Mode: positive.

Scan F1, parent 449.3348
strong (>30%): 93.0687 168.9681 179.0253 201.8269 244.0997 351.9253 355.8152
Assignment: Best ion formula, uncertain: C26H45N2O4+. This scan alone may not settle the call. Eluted at 2035 s.

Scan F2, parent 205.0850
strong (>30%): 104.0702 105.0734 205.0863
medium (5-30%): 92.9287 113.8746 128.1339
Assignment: Best ion formula, uncertain: C12H13O3+. This scan alone may not settle the call. Eluted at 2023 s.

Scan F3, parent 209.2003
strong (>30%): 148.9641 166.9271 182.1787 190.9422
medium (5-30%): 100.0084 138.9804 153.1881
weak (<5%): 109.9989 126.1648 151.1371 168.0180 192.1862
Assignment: Reads as siloxane background ion. This scan alone may not settle the call. Eluted at 2030 s.

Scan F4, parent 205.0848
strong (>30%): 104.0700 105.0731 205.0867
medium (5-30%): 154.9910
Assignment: Best ion formula, uncertain: C12H13O3+. This scan alone may not settle the call. Eluted at 2033 s.

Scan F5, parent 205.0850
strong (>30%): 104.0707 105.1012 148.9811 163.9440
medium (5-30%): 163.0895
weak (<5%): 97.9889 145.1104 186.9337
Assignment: Best ion formula, uncertain: C12H13O3+. This scan alone may not settle the call. Much of the strong signal is not assigned to this ion. Eluted at 2014 s.

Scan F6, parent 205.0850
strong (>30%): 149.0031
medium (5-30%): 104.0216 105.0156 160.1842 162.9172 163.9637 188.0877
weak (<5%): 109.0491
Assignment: Best ion formula, uncertain: C12H13O3+. This scan alone may not settle the call. Much of the strong signal is not assigned to this ion. Eluted at 2004 s.

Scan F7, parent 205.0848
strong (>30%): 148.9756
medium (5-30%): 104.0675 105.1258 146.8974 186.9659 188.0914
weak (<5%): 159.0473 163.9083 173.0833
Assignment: Best ion formula, uncertain: C12H13O3+. This scan alone may not settle the call. Much of the strong signal is not assigned to this ion. Eluted at 2033 s.

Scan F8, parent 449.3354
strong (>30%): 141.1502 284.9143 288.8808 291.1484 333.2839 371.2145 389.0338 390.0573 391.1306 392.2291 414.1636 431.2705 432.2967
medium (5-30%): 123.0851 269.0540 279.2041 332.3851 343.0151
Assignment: Best ion formula, uncertain: C26H45N2O4+. This scan alone may not settle the call. Much of the strong signal is not assigned to this ion. Eluted at 2007 s.

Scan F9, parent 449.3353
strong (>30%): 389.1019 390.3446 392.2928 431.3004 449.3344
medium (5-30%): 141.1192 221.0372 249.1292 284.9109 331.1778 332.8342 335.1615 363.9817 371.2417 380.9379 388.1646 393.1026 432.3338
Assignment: Best ion formula, uncertain: C26H45N2O4+. This scan alone may not settle the call. Much of the strong signal is not assigned to this ion. Eluted at 2026 s.

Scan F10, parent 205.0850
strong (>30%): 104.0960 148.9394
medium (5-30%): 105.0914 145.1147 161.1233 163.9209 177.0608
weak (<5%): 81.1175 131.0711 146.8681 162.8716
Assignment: Best ion formula, uncertain: C12H13O3+. This scan alone may not settle the call. Much of the strong signal is not assigned to this ion. Eluted at 2024 s.

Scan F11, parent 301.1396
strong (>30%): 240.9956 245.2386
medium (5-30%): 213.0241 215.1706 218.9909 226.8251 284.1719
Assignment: Best ion formula, uncertain: C16H22NaO4+. Eluted at 2028 s.

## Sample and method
Organism: Homo sapiens
MS platform: LTQ Velos ETD
Study design: Plasma lipidomics (LC-MS/MS) and metabolomics of patients with undiagnosed diseases and their family members, compared with a reference population of healthy individuals. Runs include blanks and NIST plasma and pooled QC samples across batches.
Sample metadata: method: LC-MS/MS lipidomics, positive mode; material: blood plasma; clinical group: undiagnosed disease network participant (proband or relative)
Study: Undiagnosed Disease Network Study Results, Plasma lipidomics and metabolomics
